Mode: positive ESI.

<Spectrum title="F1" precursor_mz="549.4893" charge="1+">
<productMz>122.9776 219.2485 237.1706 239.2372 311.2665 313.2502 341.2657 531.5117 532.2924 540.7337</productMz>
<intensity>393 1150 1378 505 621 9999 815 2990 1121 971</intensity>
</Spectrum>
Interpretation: Ion formula C35H65O4+; adduct and structure open. This scan alone may not settle the call. Some main peaks are unassigned, so the spectrum may be mixed. tR 44.2 min.

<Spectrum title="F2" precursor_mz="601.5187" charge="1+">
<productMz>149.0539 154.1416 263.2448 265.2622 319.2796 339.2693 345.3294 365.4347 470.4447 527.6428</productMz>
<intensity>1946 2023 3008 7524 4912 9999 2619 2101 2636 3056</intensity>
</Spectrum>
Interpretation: Ion formula probably C39H69O4+. This scan alone may not settle the call. Some main peaks are unassigned, so the spectrum may be mixed. tR 44.3 min.

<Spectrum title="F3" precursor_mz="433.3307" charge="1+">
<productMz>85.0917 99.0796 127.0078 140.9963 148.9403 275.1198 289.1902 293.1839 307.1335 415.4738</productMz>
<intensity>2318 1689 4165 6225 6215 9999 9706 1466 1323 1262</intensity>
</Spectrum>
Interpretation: Ion formula probably C27H45O4+. This scan alone may not settle the call. Some main peaks are unassigned, so the spectrum may be mixed. tR 44.5 min.

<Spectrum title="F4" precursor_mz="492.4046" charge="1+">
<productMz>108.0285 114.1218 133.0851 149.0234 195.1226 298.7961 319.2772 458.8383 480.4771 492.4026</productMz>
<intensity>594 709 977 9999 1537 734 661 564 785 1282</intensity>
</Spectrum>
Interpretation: Ion formula probably C30H54NO4+. tR 44.5 min.
Peak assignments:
  108.0285 C2H6NO4+
  149.0234 C8H5O3+
  492.4026 precursor

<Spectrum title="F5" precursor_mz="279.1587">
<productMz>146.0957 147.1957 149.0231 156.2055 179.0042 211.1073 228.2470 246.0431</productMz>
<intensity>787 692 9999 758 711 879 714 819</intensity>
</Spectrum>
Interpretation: C16H23O4+; most likely C16H22O4 as [M+H]+. No structure assigned. tR 44.7 min.
Possible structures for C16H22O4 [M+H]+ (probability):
  0.30 Diisobutyl phthalate, CC(C)COC(=O)c1ccccc1C(=O)OCC(C)C
  0.06 Dibutyl phthalate, CCCCOC(=O)c1ccccc1C(=O)OCCCC
  0.06 Octyl hydrogen phthalate, CCCCCCCCOC(=O)c1ccccc1C(=O)O
  0.58 other
Peak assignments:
  149.0231 C8H5O3+

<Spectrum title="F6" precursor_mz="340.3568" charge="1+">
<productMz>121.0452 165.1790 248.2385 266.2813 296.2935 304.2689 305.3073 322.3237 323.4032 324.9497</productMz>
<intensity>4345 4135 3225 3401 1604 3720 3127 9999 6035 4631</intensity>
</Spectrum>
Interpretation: Ion formula probably C22H46NO+. Some main peaks are unassigned, so the spectrum may be mixed. tR 44.8 min.

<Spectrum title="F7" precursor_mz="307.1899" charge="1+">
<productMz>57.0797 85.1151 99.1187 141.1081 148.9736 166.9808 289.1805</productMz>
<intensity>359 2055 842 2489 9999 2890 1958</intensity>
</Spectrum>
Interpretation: Ion formula C18H27O4+; adduct and structure open. This scan alone may not settle the call. Some main peaks are unassigned, so the spectrum may be mixed. tR 44.8 min.

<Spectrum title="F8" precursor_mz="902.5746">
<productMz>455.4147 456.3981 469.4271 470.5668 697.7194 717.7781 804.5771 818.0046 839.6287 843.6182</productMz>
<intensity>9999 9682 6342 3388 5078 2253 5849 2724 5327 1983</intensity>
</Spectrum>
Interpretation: Ion formula probably C47H85NO13P+. Another ion of the same compound would help confirm this. tR 44.9 min.

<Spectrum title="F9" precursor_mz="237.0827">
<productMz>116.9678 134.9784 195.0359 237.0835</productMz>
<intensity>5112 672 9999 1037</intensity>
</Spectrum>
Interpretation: Reads as calcium adduct ion (CaC8H21O3S+). tR 44.9 min.

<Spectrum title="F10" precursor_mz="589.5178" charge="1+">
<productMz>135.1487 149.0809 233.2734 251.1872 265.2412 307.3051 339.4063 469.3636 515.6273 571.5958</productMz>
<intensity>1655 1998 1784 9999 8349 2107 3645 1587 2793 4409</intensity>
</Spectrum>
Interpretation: Ion formula C38H69O4+; adduct and structure open. This scan alone may not settle the call. Some main peaks are unassigned, so the spectrum may be mixed. tR 45.1 min.

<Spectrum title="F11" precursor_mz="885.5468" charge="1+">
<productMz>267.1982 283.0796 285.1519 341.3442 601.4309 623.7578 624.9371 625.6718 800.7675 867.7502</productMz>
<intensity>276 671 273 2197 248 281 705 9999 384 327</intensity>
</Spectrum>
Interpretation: Ion formula C47H82O13P+; adduct and structure open. This scan alone may not settle the call. Some main peaks are unassigned, so the spectrum may be mixed. tR 45.1 min.

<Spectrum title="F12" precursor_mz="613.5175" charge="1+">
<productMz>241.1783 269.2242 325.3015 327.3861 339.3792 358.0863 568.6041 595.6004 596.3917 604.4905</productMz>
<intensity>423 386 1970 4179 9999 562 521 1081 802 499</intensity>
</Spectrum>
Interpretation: Ion formula probably C40H69O4+. Some main peaks are unassigned, so the spectrum may be mixed. tR 45.2 min.

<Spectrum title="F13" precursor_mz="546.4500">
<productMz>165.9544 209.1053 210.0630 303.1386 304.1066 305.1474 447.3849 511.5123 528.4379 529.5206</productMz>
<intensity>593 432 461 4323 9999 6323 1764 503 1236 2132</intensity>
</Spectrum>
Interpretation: Ion formula probably C34H60NO4+. This scan alone may not settle the call. Some main peaks are unassigned, so the spectrum may be mixed. tR 45.3 min.

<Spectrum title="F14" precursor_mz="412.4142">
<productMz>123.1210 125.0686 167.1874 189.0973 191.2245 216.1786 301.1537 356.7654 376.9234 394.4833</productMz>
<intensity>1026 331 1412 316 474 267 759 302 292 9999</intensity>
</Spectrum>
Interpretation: Ion formula probably C26H54NO2+. Some main peaks are unassigned, so the spectrum may be mixed. tR 45.3 min.

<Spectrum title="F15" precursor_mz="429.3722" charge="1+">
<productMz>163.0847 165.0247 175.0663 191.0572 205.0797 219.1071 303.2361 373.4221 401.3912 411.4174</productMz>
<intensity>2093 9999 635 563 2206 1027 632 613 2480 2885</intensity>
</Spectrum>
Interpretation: Ion formula C29H49O2+; adduct and structure open. This scan alone may not settle the call. Some main peaks are unassigned, so the spectrum may be mixed. tR 45.4 min.

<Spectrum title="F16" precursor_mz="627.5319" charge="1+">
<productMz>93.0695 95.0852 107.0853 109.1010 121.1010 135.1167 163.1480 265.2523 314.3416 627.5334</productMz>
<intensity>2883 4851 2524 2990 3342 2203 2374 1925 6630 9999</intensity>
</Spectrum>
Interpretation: Ion formula probably C41H71O4+. tR 45.4 min.
Peak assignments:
  93.0695 C7H9+
  95.0852 C7H11+
  107.0853 C8H11+
  109.1010 C8H13+
  121.1010 C9H13+
  135.1167 C10H15+
  163.1480 C12H19+
  265.2523 C18H33O+
  627.5334 precursor

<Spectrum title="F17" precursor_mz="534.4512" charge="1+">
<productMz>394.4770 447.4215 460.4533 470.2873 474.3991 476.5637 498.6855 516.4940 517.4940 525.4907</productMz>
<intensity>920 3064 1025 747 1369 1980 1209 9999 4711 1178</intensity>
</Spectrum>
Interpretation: Ion formula probably C33H60NO4+. Some main peaks are unassigned, so the spectrum may be mixed. tR 45.5 min.

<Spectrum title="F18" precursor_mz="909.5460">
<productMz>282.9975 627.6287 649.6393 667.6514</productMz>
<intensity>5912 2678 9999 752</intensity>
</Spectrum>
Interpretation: Ion formula probably C47H83NaO13P+. This scan alone may not settle the call. Some main peaks are unassigned, so the spectrum may be mixed. tR 45.8 min.

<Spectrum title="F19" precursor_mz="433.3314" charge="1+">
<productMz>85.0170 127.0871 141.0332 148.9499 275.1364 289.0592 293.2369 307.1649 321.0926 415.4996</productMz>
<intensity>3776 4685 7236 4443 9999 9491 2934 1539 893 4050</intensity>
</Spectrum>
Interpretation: Ion formula probably C27H45O4+. This scan alone may not settle the call. Some main peaks are unassigned, so the spectrum may be mixed. tR 45.9 min.

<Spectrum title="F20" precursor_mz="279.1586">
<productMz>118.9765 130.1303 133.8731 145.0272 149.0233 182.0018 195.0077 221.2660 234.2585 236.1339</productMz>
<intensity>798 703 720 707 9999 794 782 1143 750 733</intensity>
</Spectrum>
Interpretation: C16H23O4+; most likely C16H22O4 as [M+H]+. No structure assigned. tR 46.0 min.
Possible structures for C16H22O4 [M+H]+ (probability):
  0.09 Octyl hydrogen phthalate, CCCCCCCCOC(=O)c1ccccc1C(=O)O
  0.06 Diisobutyl phthalate, CC(C)COC(=O)c1ccccc1C(=O)OCC(C)C
  0.05 Dibutyl phthalate, CCCCOC(=O)c1ccccc1C(=O)OCCCC
  0.80 other
Peak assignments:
  149.0233 C8H5O3+

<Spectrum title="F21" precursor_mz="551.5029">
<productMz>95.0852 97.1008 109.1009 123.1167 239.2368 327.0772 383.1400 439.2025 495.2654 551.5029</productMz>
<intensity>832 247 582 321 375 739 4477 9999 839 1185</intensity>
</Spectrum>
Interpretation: Ion formula C35H67O4+; adduct and structure open. This scan alone may not settle the call. Some main peaks are unassigned, so the spectrum may be mixed. tR 46.0 min.

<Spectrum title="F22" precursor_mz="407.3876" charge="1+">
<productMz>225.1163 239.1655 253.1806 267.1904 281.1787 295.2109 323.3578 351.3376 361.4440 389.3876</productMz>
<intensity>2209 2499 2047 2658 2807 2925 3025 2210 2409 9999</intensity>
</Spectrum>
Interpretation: Ion formula C27H51O2+; adduct and structure open. This scan alone may not settle the call. Some main peaks are unassigned, so the spectrum may be mixed. tR 46.0 min.

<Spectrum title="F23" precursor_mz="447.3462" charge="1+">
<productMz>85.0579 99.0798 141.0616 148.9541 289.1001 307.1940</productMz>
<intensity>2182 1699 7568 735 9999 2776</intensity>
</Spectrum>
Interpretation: Ion formula probably C28H47O4+. Another ion of the same compound would help confirm this. Some main peaks are unassigned, so the spectrum may be mixed. tR 46.0 min.

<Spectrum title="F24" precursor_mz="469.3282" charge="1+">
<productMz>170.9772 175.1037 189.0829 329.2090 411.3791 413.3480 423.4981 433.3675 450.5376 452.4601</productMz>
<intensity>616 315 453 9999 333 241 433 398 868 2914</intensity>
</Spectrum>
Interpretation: Ion formula probably C28H46NaO4+. tR 46.0 min.
Peak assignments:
  329.2090 C19H30NaO3+

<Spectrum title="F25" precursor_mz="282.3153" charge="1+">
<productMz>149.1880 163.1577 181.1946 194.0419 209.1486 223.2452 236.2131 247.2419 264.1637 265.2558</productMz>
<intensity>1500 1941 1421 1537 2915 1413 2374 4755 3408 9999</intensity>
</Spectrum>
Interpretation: Ion formula probably C19H40N+. This scan alone may not settle the call. Some main peaks are unassigned, so the spectrum may be mixed. tR 46.1 min.

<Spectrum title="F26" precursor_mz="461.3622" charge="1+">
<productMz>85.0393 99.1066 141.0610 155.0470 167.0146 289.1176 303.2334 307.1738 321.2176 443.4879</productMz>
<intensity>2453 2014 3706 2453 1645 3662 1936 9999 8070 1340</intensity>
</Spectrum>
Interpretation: Ion formula C29H49O4+; adduct and structure open. This scan alone may not settle the call. Some main peaks are unassigned, so the spectrum may be mixed. tR 46.2 min.

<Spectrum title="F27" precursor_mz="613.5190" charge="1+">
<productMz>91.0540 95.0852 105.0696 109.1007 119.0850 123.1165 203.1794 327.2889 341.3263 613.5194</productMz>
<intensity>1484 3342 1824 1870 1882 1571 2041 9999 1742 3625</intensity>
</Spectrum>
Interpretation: Ion formula probably C40H69O4+. tR 46.2 min.
Peak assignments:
  91.0540 C7H7+
  95.0852 C7H11+
  105.0696 C8H9+
  109.1007 C8H13+
  119.0850 C9H11+
  123.1165 C9H15+
  203.1794 C15H23+
  327.2889 C20H39O3+
  613.5194 precursor

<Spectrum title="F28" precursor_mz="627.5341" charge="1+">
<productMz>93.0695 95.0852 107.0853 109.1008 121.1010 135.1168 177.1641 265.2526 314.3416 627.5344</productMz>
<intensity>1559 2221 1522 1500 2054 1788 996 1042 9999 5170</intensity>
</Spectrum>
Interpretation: Ion formula probably C41H71O4+. tR 46.5 min.
Peak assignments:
  93.0695 C7H9+
  95.0852 C7H11+
  107.0853 C8H11+
  109.1008 C8H13+
  121.1010 C9H13+
  135.1168 C10H15+
  177.1641 C13H21+
  265.2526 C18H33O+
  627.5344 precursor

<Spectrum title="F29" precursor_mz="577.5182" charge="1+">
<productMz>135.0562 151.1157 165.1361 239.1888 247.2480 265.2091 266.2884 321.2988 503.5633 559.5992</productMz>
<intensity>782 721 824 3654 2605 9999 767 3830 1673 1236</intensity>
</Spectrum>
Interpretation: Ion formula C37H69O4+; adduct and structure open. This scan alone may not settle the call. Some main peaks are unassigned, so the spectrum may be mixed. tR 46.6 min.

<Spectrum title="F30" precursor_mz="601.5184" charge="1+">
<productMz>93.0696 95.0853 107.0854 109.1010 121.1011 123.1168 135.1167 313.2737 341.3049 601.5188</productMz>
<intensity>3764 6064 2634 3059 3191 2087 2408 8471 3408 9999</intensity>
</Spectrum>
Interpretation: Ion formula probably C39H69O4+. tR 46.6 min.
Peak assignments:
  93.0696 C7H9+
  95.0853 C7H11+
  107.0854 C8H11+
  109.1010 C8H13+
  121.1011 C9H13+
  123.1168 C9H15+
  135.1167 C10H15+
  313.2737 C19H37O3+
  341.3049 C21H41O3+
  601.5188 precursor

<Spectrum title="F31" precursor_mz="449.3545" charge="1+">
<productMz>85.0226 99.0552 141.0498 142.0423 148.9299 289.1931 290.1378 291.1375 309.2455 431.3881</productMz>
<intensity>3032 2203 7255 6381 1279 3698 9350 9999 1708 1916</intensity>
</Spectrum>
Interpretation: Low-mass fragments fit 99.0552 C4H7N2O+. tR 46.7 min.

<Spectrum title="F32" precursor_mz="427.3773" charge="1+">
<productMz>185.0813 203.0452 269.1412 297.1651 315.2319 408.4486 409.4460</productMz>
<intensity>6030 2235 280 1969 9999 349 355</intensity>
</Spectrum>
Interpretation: Ion formula C26H51O4+; adduct and structure open. This scan alone may not settle the call. Some main peaks are unassigned, so the spectrum may be mixed. tR 46.8 min.

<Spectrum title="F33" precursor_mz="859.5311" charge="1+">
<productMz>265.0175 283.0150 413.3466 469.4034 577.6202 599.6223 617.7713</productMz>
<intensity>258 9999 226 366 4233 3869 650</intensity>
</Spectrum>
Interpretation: Ion formula probably C43H81NaO13P+. tR 47.0 min.

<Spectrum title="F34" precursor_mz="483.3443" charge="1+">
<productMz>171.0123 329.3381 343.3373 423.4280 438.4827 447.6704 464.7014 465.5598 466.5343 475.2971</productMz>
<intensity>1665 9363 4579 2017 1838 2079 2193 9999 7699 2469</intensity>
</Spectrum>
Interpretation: Ion formula C29H48NaO4+; adduct and structure open. This scan alone may not settle the call. tR 47.0 min.

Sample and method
Organism: Homo sapiens
MS platform: LTQ Orbitrap Velos
Preparation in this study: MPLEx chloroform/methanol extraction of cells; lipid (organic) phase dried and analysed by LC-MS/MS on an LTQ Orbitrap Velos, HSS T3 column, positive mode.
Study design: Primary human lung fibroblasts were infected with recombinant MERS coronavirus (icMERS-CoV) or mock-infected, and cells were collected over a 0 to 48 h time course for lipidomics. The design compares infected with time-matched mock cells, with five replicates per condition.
Time: 48 h
Treatment: icMERS-CoV infection
Material: primary lung fibroblasts
Method: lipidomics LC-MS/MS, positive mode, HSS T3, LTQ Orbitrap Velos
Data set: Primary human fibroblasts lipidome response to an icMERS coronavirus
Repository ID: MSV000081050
